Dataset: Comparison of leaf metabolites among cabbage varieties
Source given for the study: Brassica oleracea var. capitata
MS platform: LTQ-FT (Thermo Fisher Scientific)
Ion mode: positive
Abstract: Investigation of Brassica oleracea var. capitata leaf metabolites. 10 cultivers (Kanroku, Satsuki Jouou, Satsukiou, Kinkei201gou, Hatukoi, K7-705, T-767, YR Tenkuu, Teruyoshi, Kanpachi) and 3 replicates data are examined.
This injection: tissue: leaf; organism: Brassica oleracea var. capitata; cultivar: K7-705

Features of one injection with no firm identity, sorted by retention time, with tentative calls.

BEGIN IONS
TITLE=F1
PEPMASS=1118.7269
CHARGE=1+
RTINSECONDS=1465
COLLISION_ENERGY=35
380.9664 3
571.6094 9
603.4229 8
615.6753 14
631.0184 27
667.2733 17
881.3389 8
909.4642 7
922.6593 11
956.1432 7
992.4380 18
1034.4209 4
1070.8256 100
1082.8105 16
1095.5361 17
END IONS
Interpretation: Ion formula probably C60H96N9O11+. Another ion of the same compound would help confirm this. Some main peaks are unassigned, so the spectrum may be mixed.

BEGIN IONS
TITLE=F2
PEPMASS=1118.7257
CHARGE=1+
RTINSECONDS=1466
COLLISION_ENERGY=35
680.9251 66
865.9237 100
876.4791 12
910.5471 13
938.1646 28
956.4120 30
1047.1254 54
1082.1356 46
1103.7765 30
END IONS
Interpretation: Ion formula probably C60H96N9O11+. Another ion of the same compound would help confirm this. Some main peaks are unassigned, so the spectrum may be mixed.

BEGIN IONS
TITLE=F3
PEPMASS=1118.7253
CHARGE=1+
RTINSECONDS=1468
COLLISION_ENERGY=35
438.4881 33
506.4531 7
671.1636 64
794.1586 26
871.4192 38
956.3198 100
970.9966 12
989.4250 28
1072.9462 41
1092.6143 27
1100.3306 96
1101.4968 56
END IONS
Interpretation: Ion formula probably C60H96N9O11+. Another ion of the same compound would help confirm this. Some main peaks are unassigned, so the spectrum may be mixed.

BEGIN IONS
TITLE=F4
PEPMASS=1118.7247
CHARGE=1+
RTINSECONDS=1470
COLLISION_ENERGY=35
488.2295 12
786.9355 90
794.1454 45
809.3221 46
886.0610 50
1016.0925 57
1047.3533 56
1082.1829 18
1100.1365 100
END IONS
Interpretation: Ion formula probably C60H96N9O11+. Another ion of the same compound would help confirm this. Some main peaks are unassigned, so the spectrum may be mixed.

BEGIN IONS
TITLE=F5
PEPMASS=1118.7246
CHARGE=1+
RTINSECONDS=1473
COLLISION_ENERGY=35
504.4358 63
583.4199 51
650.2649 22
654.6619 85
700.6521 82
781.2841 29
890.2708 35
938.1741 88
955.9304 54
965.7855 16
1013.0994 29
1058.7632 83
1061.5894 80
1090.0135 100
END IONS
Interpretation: Ion formula probably C60H96N9O11+. Another ion of the same compound would help confirm this. Some main peaks are unassigned, so the spectrum may be mixed.

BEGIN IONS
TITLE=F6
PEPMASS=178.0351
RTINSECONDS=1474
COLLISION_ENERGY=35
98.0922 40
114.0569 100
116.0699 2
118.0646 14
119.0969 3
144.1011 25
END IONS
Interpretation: Composition C6H12NOS2+; not identified further. A better scan would help confirm this. Some main peaks are unassigned, so the spectrum may be mixed.

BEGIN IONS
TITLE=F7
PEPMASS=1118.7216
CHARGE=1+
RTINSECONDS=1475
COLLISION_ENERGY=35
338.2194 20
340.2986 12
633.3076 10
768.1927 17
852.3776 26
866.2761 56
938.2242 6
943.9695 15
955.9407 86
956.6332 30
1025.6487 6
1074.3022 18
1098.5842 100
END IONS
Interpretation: Ion formula probably C60H96N9O11+. Another ion of the same compound would help confirm this. Some main peaks are unassigned, so the spectrum may be mixed.

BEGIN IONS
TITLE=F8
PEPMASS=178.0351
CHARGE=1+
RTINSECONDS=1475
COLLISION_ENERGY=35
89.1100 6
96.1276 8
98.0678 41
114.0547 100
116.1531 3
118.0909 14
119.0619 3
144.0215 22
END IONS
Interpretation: Composition C6H12NOS2+; not identified further. A better scan would help confirm this. Some main peaks are unassigned, so the spectrum may be mixed.

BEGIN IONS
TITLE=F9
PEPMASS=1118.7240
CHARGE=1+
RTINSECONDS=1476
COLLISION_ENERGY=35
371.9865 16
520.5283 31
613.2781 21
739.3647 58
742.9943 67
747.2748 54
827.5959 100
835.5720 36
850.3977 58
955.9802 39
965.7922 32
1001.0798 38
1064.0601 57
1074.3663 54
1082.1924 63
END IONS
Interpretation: Ion formula probably C60H96N9O11+. Another ion of the same compound would help confirm this. Some main peaks are unassigned, so the spectrum may be mixed.

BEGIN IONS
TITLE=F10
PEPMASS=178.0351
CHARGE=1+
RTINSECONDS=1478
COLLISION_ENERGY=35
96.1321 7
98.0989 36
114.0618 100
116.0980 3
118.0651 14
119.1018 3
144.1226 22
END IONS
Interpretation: Ion formula probably C6H12NOS2+. A better scan would help confirm this. Some main peaks are unassigned, so the spectrum may be mixed.

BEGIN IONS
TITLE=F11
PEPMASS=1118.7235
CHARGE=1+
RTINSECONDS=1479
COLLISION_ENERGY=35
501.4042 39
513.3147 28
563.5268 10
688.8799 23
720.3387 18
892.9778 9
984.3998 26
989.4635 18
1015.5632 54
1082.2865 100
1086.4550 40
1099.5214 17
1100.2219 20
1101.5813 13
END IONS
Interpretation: Ion formula probably C60H96N9O11+. Another ion of the same compound would help confirm this. Some main peaks are unassigned, so the spectrum may be mixed.

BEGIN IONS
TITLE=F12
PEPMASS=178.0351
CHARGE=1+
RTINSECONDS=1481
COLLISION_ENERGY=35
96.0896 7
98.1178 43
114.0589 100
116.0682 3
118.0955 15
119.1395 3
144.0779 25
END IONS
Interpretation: Ion formula probably C6H12NOS2+. A better scan would help confirm this. Some main peaks are unassigned, so the spectrum may be mixed.

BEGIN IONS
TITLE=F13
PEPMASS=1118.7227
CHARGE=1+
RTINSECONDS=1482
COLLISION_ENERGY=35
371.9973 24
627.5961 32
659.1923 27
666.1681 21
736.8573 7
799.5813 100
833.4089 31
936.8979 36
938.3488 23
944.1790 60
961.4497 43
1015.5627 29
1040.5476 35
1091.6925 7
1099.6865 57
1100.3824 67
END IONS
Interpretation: Ion formula probably C60H96N9O11+. Another ion of the same compound would help confirm this. Some main peaks are unassigned, so the spectrum may be mixed.

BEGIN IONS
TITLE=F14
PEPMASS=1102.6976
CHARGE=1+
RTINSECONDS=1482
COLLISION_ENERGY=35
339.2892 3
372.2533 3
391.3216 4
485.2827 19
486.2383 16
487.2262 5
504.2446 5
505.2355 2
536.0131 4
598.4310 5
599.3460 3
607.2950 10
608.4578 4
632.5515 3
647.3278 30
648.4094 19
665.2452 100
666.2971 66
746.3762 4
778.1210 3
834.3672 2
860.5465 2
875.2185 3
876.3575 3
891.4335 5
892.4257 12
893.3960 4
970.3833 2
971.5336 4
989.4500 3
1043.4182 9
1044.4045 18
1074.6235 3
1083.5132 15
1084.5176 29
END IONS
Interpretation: Tentatively Aureobasidin A, CCC(C)C1NC(=O)C2CCCN2C(=O)C(Cc2ccccc2)N(C)C(=O)C(Cc2ccccc2)NC(=O)C(C(C)C)N(C)C(=O)C(C(C)CC)OC(=O)C(C(C)(C)O)N(C)C(=O)C(CC(C)C)NC(=O)C(C(C)C)N(C)C1=O or a related isomer (C60H92N8O11, [M+H]+). The selected precursor is its M+1 isotope peak.

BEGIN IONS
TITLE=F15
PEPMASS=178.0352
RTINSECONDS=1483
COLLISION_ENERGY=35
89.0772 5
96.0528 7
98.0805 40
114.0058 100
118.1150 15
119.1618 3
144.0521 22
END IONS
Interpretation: Ion formula probably C6H12NOS2+. A better scan would help confirm this. Some main peaks are unassigned, so the spectrum may be mixed.

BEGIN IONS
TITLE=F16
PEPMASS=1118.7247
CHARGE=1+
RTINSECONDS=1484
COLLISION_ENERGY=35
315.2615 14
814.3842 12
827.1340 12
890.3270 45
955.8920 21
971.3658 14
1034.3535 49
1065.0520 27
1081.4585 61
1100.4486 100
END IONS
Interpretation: Ion formula probably C60H96N9O11+. Another ion of the same compound would help confirm this. Some main peaks are unassigned, so the spectrum may be mixed.
